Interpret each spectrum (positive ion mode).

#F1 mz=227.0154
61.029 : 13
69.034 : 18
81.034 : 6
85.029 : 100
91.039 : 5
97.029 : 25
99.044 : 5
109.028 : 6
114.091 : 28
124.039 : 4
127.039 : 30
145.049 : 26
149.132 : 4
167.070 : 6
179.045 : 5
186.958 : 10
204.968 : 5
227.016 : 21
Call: By mass alone: 127.039 C6H7O3+, 99.044 C5H7O2+, 97.029 C5H5O2+, 91.039 C3H7O3+, 85.029 C4H5O2+, 69.034 C4H5O+, 61.029 C2H5O2+. It comes off at 2.9 min.

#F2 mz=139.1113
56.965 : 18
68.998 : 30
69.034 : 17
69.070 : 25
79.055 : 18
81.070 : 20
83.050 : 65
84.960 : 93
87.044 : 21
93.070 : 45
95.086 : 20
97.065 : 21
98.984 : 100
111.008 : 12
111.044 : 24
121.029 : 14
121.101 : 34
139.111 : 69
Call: C9H15O+; most likely C9H14O as [M+H]+. No structure assigned. It comes off at 2.9 min.

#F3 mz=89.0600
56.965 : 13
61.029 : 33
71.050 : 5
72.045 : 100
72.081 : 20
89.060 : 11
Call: Mass differences fit C2H4 to 61.029. By mass alone: 61.029 C2H5O2+. It comes off at 2.9 min.

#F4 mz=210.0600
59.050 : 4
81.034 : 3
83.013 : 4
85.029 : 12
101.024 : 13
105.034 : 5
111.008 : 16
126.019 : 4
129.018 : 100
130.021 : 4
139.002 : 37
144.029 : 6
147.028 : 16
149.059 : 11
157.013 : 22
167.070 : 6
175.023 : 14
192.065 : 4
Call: [M+NH4]+ of C6H8O7, probably Citric acid, O=C(O)CC(O)(CC(=O)O)C(=O)O. Likely class: Carboxylic acids and derivatives. (p = 0.81). It comes off at 2.9 min.
Structure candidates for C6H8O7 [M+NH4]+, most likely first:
- Citric acid, O=C(O)CC(O)(CC(=O)O)C(=O)O, p=81%
- something else, p=19%
Annotated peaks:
- 59.050 C3H7O+
- 83.013 C4H3O2+
- 85.029 C4H5O2+
- 101.024 C4H5O3+
- 111.008 C5H3O3+ loss of CH9NO4
- 129.018 C5H5O4+ loss of CH7NO3
- 147.028 C5H7O5+ loss of CH5NO2
- 157.013 C6H5O5+ loss of 2 H2O + NH3
- 175.023 C6H7O6+ loss of H2O + NH3

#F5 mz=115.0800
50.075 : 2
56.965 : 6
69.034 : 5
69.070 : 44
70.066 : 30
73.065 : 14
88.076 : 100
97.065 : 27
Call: No confident match or formula. It comes off at 2.9 min.

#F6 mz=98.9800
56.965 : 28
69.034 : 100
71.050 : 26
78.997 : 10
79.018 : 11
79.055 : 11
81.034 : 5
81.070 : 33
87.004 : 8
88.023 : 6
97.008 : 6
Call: Unassigned. It comes off at 3.0 min.

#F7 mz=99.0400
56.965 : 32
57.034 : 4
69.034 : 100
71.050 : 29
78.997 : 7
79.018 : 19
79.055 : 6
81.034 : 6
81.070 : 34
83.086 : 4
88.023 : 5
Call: No annotation. It comes off at 3.0 min.

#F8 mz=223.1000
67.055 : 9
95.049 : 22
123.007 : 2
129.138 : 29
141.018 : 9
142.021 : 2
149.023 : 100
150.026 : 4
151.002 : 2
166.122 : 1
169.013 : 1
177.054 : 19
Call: By mass alone: 67.055 C5H7+. It comes off at 3.0 min.

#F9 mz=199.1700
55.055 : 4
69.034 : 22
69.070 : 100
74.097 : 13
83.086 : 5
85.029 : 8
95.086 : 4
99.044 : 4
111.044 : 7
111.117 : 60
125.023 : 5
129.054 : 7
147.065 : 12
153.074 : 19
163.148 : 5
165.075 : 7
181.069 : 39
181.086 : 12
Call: Tentative composition C12H23O2+. (p = 0.83). It comes off at 3.0 min.
Annotated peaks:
- 55.055 C4H7+
- 69.034 C4H5O+
- 69.070 C5H9+
- 83.086 C6H11+
- 85.029 C4H5O2+
- 95.086 C7H11+
- 99.044 C5H7O2+
- 111.117 C8H15+ loss of C4H8O2
- 163.148 C12H19+ loss of 2 H2O

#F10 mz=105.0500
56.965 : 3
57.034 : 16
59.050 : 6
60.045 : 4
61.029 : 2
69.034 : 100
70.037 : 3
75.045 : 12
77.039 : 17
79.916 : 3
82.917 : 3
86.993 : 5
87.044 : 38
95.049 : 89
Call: No confident match or formula. It comes off at 3.0 min.

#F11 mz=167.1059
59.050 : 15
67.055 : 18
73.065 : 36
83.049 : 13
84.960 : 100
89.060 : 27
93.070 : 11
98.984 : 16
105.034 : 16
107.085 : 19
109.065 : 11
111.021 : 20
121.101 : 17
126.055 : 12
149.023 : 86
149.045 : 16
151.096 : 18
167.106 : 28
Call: C10H15O2+; most likely C10H14O2 as [M+H]+. No structure assigned. Much of the strong signal is not assigned to this ion. It comes off at 3.0 min.

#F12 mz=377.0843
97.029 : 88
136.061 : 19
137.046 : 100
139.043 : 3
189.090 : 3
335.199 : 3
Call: Tentative composition C12H18N4O8P+. (p = 0.72). It comes off at 3.0 min.
Structure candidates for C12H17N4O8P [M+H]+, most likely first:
- COC1C(COP(=O)(O)OC)OC(n2cnc3c(=O)[nH]cnc32)C1O, p=42%
- CCOC1C(O)C(COP(=O)(O)O)OC1n1cnc2c(=O)[nH]cnc21, p=5%
- CCC(OP(=O)(O)O)C1OC(n2cnc3c(=O)[nH]cnc32)C(O)C1O, p=4%
- COP(=O)(OC)OCC1OC(n2cnc3c(=O)[nH]cnc32)C(O)C1O, p=4%
- something else, p=45%
Annotated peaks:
- 97.029 C5H5O2+
- 137.046 C5H5N4O+

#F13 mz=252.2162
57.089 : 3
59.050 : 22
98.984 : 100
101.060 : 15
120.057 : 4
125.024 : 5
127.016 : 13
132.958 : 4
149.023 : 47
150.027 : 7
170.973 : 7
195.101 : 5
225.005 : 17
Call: Unassigned. It comes off at 3.0 min.

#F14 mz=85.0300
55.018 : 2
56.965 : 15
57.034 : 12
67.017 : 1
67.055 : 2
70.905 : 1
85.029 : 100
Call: Mass differences fit CO to 57.034. By mass alone: 57.034 C3H5O+, 55.018 C3H3O+. It comes off at 3.1 min.

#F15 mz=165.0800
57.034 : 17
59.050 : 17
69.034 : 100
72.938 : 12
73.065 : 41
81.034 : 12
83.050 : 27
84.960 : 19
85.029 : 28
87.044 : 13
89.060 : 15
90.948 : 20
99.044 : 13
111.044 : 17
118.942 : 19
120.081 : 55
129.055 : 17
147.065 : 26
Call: By mass alone: 120.081 C8H10N+, 111.044 C6H7O2+, 99.044 C5H7O2+, 73.065 C4H9O+, 59.050 C3H7O+, 57.034 C3H5O+. It comes off at 3.1 min.

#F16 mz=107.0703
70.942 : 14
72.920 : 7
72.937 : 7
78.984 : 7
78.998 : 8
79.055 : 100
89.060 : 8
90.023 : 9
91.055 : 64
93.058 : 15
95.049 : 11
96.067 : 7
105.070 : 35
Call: C4H11O3+; most likely C4H10O3 as [M+H]+. No structure assigned. Much of the strong signal is not assigned to this ion. It comes off at 3.1 min.

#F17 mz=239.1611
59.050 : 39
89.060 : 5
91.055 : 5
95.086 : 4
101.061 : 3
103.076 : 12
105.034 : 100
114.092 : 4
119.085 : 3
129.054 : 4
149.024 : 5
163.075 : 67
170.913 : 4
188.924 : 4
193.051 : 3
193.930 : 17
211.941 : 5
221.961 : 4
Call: Tentative composition C12H24NaO3+. This ion alone may not settle the call. It comes off at 3.1 min.

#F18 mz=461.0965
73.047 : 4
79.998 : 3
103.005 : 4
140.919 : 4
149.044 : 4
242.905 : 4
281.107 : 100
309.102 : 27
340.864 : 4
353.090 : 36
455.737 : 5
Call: Candidate ion formulas, none certain: C24H17N2O8+ (72% of fragment height). It comes off at 3.1 min.

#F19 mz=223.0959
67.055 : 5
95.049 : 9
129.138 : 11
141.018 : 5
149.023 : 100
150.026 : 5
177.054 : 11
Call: [M+H]+ of C12H14O4, probably Diethyl phthalate, CCOC(=O)c1ccccc1C(=O)OCC. Likely class: Benzene and substituted derivatives. (p = 0.77). It comes off at 3.1 min.
Structure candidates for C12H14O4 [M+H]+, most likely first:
- Diethyl phthalate, CCOC(=O)c1ccccc1C(=O)OCC, p=77%
- something else, p=23%
Annotated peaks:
- 67.055 C5H7+
- 95.049 C6H7O+
- 141.018 C6H5O4+ loss of C6H10
- 149.023 C8H5O3+ loss of C4H10O
- 177.054 C10H9O3+ loss of C2H6O

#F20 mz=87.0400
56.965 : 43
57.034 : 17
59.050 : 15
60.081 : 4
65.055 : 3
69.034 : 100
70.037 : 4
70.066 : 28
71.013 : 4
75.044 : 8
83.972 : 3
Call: Unknown. It comes off at 3.2 min.

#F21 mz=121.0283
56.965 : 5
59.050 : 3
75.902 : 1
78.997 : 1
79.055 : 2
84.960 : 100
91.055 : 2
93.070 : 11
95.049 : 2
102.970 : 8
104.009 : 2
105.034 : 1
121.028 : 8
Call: Likely calcium adduct ion: CaCH9N2O2+. (p = 0.88). It comes off at 3.2 min.

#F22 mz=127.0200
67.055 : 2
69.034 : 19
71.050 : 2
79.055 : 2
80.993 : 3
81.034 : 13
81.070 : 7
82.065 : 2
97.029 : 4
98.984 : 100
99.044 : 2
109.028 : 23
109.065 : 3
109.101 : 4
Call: By mass alone: 81.034 C5H5O+, 69.034 C4H5O+. It comes off at 3.2 min.

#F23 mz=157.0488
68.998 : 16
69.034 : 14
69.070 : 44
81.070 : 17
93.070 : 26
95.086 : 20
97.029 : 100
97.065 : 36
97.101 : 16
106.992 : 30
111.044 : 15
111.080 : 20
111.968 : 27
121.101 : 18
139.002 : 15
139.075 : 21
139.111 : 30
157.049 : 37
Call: C7H9O4+; most likely C7H8O4 as [M+H]+. No structure assigned. (p = 0.79). It comes off at 3.2 min.
Annotated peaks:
- 68.998 C3HO2+ loss of C4H8O2
- 69.034 C4H5O+ loss of C3H4O3
- 69.070 C5H9+ loss of C2O4
- 97.029 C5H5O2+ loss of C2H4O2
- 111.044 C6H7O2+ loss of CH2O2
- 157.049 precursor

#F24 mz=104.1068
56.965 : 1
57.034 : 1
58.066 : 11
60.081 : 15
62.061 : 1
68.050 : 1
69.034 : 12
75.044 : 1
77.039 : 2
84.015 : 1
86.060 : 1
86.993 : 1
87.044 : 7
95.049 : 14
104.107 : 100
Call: [M]+ of C5H14NO, probably Choline, C[N+](C)(C)CCO. It comes off at 3.2 min.

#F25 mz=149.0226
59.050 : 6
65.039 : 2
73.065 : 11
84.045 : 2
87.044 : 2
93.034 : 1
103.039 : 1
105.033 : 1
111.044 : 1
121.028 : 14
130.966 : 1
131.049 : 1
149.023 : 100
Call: Ion formula C8H5O3+; adduct and structure open. It comes off at 3.2 min.

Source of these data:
The study covers: Bacteria, Fungi
Acquired on: Q Exactive Plus
Preparation in this study: Swabs preserved in 50% ethanol; HPLC-MS/MS on Q Exactive, XBridge BEH Shield RP18 column, water/acetonitrile with 0.1% formic acid, positive mode, HCD MS2; Compound Discoverer processing.
Material: building material coupon swab
Setting: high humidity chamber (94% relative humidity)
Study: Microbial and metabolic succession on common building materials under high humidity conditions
Keywords: metabolomics, built environment
MassIVE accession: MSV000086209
